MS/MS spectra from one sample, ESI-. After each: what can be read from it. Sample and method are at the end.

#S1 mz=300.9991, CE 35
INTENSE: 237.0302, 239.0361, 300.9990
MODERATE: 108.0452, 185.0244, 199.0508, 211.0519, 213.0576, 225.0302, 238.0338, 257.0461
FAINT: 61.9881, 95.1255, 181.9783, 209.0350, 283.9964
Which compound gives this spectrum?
Ion formula probably C9H8F3O6S-. This ion alone may not settle the call. Retention time: 493 s.

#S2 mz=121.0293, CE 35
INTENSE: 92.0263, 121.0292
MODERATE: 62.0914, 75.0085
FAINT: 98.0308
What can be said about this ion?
Ion formula probably C7H5O2-. Confidence 0.54. Retention time: 493 s.
Structure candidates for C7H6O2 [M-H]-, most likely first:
  4-hydroxybenzaldehyde, O=Cc1ccc(O)cc1 0.36
  not listed 0.64
Peak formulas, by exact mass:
  121.0292 = C7H5O2- (precursor)
  92.0263 = C6H4O-•

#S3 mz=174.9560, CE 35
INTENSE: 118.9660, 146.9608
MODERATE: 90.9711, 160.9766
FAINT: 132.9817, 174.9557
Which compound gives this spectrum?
Probably not a sample metabolite as such: calcium adduct ion, CaC3H3O6-. Confidence 0.89. Retention time: 498 s.

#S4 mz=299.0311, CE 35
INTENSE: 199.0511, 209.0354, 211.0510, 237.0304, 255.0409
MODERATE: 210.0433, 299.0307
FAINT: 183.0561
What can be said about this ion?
[M-H]- of C14H8N2O6; best candidate, uncertain: Cinnabarinic acid, Nc1c(C(=O)O)c2nc3c(C(=O)O)cccc3oc-2cc1=O. Likely class: Diazanaphthalenes. Confidence 0.51. Retention time: 494 s.
Structure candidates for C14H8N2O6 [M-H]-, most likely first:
  Cinnabarinic acid, Nc1c(C(=O)O)c2nc3c(C(=O)O)cccc3oc-2cc1=O 0.51
  not listed 0.49
Peak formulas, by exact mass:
  299.0307 = C14H7N2O6- (precursor)
  255.0409 = C13H7N2O4- loss of CO2
  211.0510 = C12H7N2O2- loss of C2O4
  199.0511 = C11H7N2O2- loss of C3O4
  183.0561 = C11H7N2O-

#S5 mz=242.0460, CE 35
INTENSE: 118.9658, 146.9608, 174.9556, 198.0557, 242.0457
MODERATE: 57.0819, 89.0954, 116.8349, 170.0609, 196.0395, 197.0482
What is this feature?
Composition C13H8NO4-; not identified further. Some main peaks are unassigned, so the spectrum may be mixed. Retention time: 499 s.

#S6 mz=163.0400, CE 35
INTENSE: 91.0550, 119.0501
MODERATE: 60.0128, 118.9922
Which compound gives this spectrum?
[M-H]- of C9H8O3, probably Phenylpyruvic acid, O=C(O)C(=O)Cc1ccccc1. Likely class: Benzene and substituted derivatives. Confidence 0.88. Retention time: 497 s.
Structure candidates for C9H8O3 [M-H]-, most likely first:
  Phenylpyruvic acid, O=C(O)C(=O)Cc1ccccc1 0.88
  not listed 0.12
Peak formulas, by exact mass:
  119.0501 = C8H7O- loss of CO2
  91.0550 = C7H7- loss of C2O3

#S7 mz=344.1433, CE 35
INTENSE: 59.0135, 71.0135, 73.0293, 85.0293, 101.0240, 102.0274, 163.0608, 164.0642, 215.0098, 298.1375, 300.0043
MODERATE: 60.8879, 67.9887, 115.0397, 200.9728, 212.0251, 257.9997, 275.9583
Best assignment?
Composition C16H23O8-; not identified further. What was isolated is the M+1 isotope of that ion. Retention time: 496 s.

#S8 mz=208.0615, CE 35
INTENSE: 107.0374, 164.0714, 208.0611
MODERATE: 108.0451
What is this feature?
[M-H]- of C10H11NO4; best candidate, uncertain: 2-hydroxy-5-(propanoylamino)benzoic acid, CCC(=O)Nc1ccc(O)c(C(=O)O)c1. Likely class: Benzene and substituted derivatives. Confidence 0.67. Retention time: 498 s.
Structure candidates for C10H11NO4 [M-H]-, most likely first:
  2-hydroxy-5-(propanoylamino)benzoic acid, CCC(=O)Nc1ccc(O)c(C(=O)O)c1 0.67
  not listed 0.33
Peak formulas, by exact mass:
  208.0611 = C10H10NO4- (precursor)
  164.0714 = C9H10NO2- loss of CO2
  108.0451 = C6H6NO-
  107.0374 = C6H5NO-•

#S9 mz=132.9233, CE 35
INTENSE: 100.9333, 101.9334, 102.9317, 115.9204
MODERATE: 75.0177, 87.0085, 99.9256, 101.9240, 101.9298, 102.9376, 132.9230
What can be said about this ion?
Likely inorganic or metal-containing ion. Confidence 0.80. Retention time: 493 s.

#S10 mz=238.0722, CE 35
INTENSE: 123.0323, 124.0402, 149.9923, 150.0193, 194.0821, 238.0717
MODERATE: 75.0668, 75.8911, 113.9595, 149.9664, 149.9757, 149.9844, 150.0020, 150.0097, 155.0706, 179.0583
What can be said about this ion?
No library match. Formula: undetermined. Losses from the precursor: CO2 to 194.0821. Retention time: 494 s.

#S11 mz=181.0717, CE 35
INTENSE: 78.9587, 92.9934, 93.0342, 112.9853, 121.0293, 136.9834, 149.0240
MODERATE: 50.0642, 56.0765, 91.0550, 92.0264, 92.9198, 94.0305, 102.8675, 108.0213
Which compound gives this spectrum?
Ion formula probably C6H13O6-. Some main peaks are unassigned, so the spectrum may be mixed. Retention time: 496 s.

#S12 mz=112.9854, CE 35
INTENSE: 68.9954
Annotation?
[M-H]- of C2HF3O2; best candidate, uncertain: Trifluoroacetic acid, O=C(O)C(F)(F)F. Confidence 0.60. Retention time: 497 s.
Structure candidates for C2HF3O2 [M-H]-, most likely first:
  Trifluoroacetic acid, O=C(O)C(F)(F)F 0.60
  not listed 0.40
Peak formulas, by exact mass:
  68.9954 = CF3- loss of CO2

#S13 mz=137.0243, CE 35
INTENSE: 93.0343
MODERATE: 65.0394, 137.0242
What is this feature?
C7H5O3-; most likely C7H6O3 as [M-H]-. No structure assigned. Confidence 0.74. Retention time: 495 s.
Structure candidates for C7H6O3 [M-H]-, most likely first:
  Salicylic acid, O=C(O)c1ccccc1O 0.08
  7-oxabicyclo[4.1.0]hepta-2,4-diene-2-carboxylic acid, O=C(O)C1=CC=CC2OC12 0.07
  4-Hydroxybenzoic acid, O=C(O)c1ccc(O)cc1 0.06
  3-hydroxybenzoic acid, O=C(O)c1cccc(O)c1 0.05
  not listed 0.74
Peak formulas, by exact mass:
  137.0242 = C7H5O3- (precursor)
  93.0343 = C6H5O- loss of CO2
  65.0394 = C5H5- loss of C2O3

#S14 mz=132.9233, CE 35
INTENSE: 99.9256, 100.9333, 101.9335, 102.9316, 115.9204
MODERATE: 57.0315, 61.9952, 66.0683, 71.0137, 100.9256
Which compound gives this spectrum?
Likely inorganic or metal-containing ion. Confidence 0.80. Retention time: 499 s.

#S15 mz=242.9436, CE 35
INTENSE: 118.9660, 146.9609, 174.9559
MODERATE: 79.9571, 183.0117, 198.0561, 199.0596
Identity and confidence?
Likely inorganic or metal-containing ion. A better scan would help confirm this. Confidence 0.78. Retention time: 498 s.

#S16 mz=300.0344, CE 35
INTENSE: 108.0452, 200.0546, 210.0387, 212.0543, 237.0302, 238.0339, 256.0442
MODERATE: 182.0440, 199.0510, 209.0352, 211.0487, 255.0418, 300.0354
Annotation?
Composition C14H7N2O6-; not identified further. What was isolated is the M+1 isotope of that ion. Retention time: 494 s.

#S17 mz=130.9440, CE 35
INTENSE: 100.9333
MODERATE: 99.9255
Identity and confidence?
Likely inorganic or metal-containing ion. Confidence 0.80. Retention time: 498 s.

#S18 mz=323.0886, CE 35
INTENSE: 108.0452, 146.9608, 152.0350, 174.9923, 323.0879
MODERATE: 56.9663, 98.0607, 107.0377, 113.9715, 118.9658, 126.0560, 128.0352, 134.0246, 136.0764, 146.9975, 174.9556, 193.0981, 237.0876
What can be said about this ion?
C14H15N2O7-; most likely C14H16N2O7 as [M-H]-. No structure assigned. Likely class: Carboxylic acids and derivatives. A better scan would help confirm this. Confidence 0.92. Retention time: 495 s.
Structure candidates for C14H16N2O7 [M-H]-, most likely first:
  CC(=O)NC(CCC(=O)Nc1ccc(O)c(C(=O)O)c1)C(=O)O (in silico) 0.10
  not listed 0.90
Peak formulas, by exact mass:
  323.0879 = C14H15N2O7- (precursor)
  237.0876 = C11H13N2O4- loss of C3H2O3
  193.0981 = C10H13N2O2-
  152.0350 = C7H6NO3-
  136.0764 = C8H10NO-
  134.0246 = C7H4NO2-
  128.0352 = C5H6NO3-
  126.0560 = C6H8NO2-
  108.0452 = C6H6NO-
  98.0607 = C5H8NO-

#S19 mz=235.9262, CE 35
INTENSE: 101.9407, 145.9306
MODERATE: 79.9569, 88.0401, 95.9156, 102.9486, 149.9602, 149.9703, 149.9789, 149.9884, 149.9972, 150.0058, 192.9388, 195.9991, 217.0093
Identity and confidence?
Likely inorganic or metal-containing ion. Confidence 0.80. Retention time: 497 s.

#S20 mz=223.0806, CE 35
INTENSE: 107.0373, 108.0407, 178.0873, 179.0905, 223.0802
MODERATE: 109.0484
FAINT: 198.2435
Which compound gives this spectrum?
Composition C11H12NO4-; not identified further. What was isolated is the M+1 isotope of that ion. Retention time: 496 s.

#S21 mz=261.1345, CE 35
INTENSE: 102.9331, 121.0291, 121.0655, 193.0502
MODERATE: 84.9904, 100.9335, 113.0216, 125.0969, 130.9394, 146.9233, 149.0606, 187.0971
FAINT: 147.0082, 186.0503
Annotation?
Ion formula probably C12H21O6-. Some main peaks are unassigned, so the spectrum may be mixed. The spectrum may be mixed. Retention time: 497 s.

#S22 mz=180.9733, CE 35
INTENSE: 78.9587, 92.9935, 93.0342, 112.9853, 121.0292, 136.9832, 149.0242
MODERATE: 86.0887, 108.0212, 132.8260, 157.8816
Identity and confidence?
Ion formula probably C3HF3NaO4-. This ion alone may not settle the call. Confidence 0.69. The spectrum may be mixed. Retention time: 495 s.
Peak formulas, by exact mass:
  136.9832 = C2HF3NaO2- loss of CO2
  112.9853 = C2F3O2- loss of CHNaO2

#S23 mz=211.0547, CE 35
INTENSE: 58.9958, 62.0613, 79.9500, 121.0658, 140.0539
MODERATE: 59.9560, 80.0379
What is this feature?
Composition C9H11N2O2S-; not identified further. Likely class: Carboxylic acids and derivatives. A better scan would help confirm this. Confidence 0.96. Retention time: 498 s.
Peak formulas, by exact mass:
  140.0539 = C7H10NS- loss of C2HNO2
  121.0658 = C8H9O- loss of CH2N2OS
  80.0379 = C4H4N2-•
  58.9958 = C2H3S-

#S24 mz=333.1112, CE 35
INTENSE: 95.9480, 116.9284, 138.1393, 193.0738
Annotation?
Composition C15H22ClO6-; not identified further. This ion alone may not settle the call. Some main peaks are unassigned, so the spectrum may be mixed. Retention time: 497 s.

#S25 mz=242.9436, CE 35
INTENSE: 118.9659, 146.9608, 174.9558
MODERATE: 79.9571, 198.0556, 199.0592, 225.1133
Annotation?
Likely inorganic or metal-containing ion. A better scan would help confirm this. Confidence 0.78. The spectrum may be mixed. Retention time: 493 s.

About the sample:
Species: Homo sapiens
MS platform: Thermo Fusion Tribrid Orbitrap
Preparation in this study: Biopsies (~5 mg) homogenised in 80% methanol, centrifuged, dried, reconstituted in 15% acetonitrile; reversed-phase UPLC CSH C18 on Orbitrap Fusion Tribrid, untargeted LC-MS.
Treatment: after FMT-AID
Material: colon biopsy
Clinical group: ulcerative colitis
Sample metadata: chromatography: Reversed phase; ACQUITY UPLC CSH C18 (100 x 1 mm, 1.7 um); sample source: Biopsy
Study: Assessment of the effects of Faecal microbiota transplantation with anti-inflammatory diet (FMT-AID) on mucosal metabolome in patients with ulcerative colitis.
